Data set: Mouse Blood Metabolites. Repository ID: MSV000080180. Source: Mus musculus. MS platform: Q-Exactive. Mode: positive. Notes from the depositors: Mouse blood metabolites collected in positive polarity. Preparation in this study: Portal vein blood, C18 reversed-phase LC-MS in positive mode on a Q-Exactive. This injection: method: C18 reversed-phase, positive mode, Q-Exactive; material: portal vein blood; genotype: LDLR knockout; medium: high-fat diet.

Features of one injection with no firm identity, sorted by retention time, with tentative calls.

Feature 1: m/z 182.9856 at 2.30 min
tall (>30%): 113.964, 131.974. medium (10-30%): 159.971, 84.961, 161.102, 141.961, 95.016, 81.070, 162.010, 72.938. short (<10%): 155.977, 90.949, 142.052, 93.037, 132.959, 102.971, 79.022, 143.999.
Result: Reads as inorganic or metal-containing ion.

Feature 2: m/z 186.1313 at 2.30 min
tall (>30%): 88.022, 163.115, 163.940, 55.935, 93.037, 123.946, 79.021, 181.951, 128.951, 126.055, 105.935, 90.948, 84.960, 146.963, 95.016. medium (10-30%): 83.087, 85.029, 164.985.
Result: Tentative composition C10H20NS+. Much of the strong signal is not assigned to this ion.

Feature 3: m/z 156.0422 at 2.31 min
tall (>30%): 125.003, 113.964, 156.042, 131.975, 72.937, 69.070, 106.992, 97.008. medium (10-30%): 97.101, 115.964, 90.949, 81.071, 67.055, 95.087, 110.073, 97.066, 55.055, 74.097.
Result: Tentative composition C5H11KNO2+. This spectrum alone may not be enough to confirm it. Much of the strong signal is not assigned to this ion.

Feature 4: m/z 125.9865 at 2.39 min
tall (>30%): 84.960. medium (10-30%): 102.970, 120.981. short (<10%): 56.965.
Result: Probably not a sample metabolite as such: calcium adduct ion, CaC3H4NO2+.

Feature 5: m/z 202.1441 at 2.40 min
tall (>30%): 114.128 [C7H16N+]. medium (10-30%): 160.133 [C8H18NO2+], 156.138 [C9H18NO+]. short (<10%): 115.131, 84.960, 162.007.
Result: [M+H]+ of C10H19NO3, probably N-Acetylaminooctanoic acid, CCCCCCC(NC(C)=O)C(=O)O.
Chance of each structure for C10H19NO3 [M+H]+: N-Acetylaminooctanoic acid, CCCCCCC(NC(C)=O)C(=O)O, p=0.73; other, p=0.27

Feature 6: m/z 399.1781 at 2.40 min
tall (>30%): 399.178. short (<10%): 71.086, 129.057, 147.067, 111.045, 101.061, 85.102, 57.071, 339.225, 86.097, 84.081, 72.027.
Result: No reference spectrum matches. Formula: undetermined. Low-mass fragments fit 101.061 C5H9O2+, 86.097 C5H12N+, 85.102 C6H13+, 84.081 C5H10N+, 71.086 C5H11+, 57.071 C4H9+.

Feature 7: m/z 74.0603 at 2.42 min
tall (>30%): 74.060 [C3H8NO+ (precursor)], 56.050 [C3H6N+]. medium (10-30%): 57.034 [C3H5O+]. short (<10%): 59.522, 71.030, 58.030 [C2H4NO+], 68.527.
Result: C3H8NO+; most likely C3H7NO as [M+H]+. No structure assigned.
Chance of each structure for C3H7NO [M+H]+: Aminoacetone, CC(=O)CN, p=0.42; Acetone oxime, CC(C)=NO, p=0.06; N-Methylacetamide, CNC(C)=O, p=0.03; 3-Aminopropanal, NCCC=O, p=0.03; other, p=0.46

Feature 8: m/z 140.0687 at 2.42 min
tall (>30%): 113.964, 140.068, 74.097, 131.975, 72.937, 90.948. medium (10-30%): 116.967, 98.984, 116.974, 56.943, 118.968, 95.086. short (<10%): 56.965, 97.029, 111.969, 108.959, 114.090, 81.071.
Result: Tentative composition C5H11NNaO2+. This spectrum alone may not be enough to confirm it. Much of the strong signal is not assigned to this ion.

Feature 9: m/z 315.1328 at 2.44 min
tall (>30%): 255.112 [C15H15N2O2+], 297.122 [C17H17N2O3+], 240.089 [C14H12N2O2+•], 149.096 [C10H13O+], 227.119 [C14H15N2O+]. medium (10-30%): 269.128 [C16H17N2O2+], 85.029 [C4H5O2+], 256.117, 69.070 [C5H9+], 107.049 [C7H7O+], 298.131 [C17H18N2O3+•], 241.098 [C14H13N2O2+], 119.087, 81.071 [C6H9+], 147.082, 91.055 [C7H7+], 297.190, 105.071.
Result: Tentatively C=CC1=C(C)C(=O)NC1=Cc1[nH]c(C=O)c(CCC(=O)O)c1C or a related isomer (C17H18N2O4, [M+H]+).
Chance of each structure for C17H18N2O4 [M+H]+: DMCM, CCc1c(C(=O)OC)ncc2[nH]c3cc(OC)c(OC)cc3c12, p=0.30; C=CC1=C(C)C(=Cc2[nH]c(C=O)c(CCC(=O)O)c2C)NC1=O, p=0.08; C=CC1=C(C)C(=O)NC1=Cc1[nH]c(C=O)c(CCC(=O)O)c1C, p=0.06; other, p=0.56

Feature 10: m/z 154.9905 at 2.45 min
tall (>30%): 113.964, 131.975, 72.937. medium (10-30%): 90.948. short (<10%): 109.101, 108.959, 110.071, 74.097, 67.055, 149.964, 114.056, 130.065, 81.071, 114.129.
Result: Reads as inorganic or metal-containing ion.

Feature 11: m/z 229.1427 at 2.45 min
tall (>30%): 109.101 [C8H13+], 127.112 [C8H15O+]. medium (10-30%): 127.033, 179.109, 186.107, 123.118, 197.121, 173.118 [C9H17O3+], 137.098, 60.082, 110.106. short (<10%): 161.098, 128.117, 95.086 [C7H11+], 69.071 [C5H9+], 212.167, 155.108, 95.050.
Result: Tentative composition C12H21O4+. A better scan would help confirm this.

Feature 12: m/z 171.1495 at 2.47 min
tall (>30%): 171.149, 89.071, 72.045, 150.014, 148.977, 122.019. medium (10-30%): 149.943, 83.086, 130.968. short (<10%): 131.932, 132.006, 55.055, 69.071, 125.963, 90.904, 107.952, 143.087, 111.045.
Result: Tentatively 3-Cyclohexyl-1,1-dimethylurea, CN(C)C(=O)NC1CCCCC1 (C9H18N2O, [M+H]+).

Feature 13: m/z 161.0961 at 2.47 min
tall (>30%): 139.982, 161.096 [C11H13O+ (precursor)], 91.054 [C7H7+], 117.070 [C9H9+], 133.101 [C10H13+], 105.070 [C8H9+], 84.960, 116.966, 55.018 [C3H3O+], 107.049 [C7H7O+], 143.086 [C11H11+], 117.055. medium (10-30%): 119.086 [C9H11+], 83.049 [C5H7O+], 83.014, 105.035 [C7H5O+], 80.946, 99.045.
Result: The ion is C11H13O+.
Chance of each structure: 3-Phenylpent-4-enal, C=CC(CC=O)c1ccccc1 as [M+H]+, p=0.12; 4-hydroxy-3-methyl-4-phenylbutan-2-one, CC(=O)C(C)C(O)c1ccccc1 as [M+H-H2O]+, p=0.03; other, p=0.85

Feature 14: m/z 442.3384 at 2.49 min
tall (>30%): 59.050 [C3H7O+], 117.091 [C6H13O2+]. medium (10-30%): 175.133 [C9H19O3+]. short (<10%): 57.034 [C3H5O+], 233.176 [C12H25O4+], 425.310 [C21H45O8+], 60.053, 115.077.
Result: [M+NH4]+ of C21H44O8, probably PPG (7), CC(O)COC(C)COC(C)COC(C)COC(C)COC(C)COC(C)CO.
Chance of each structure for C21H44O8 [M+NH4]+: PPG (7), CC(O)COC(C)COC(C)COC(C)COC(C)COC(C)COC(C)CO, p=0.86; CC(O)COCC(C)OCC(C)OCC(C)OCC(C)OCC(C)OCC(C)O, p=0.03; other, p=0.11

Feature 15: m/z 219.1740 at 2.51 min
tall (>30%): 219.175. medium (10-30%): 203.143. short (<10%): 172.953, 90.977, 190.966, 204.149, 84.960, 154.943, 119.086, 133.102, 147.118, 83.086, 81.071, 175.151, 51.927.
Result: Tentative composition C15H23O+. A better scan would help confirm this.
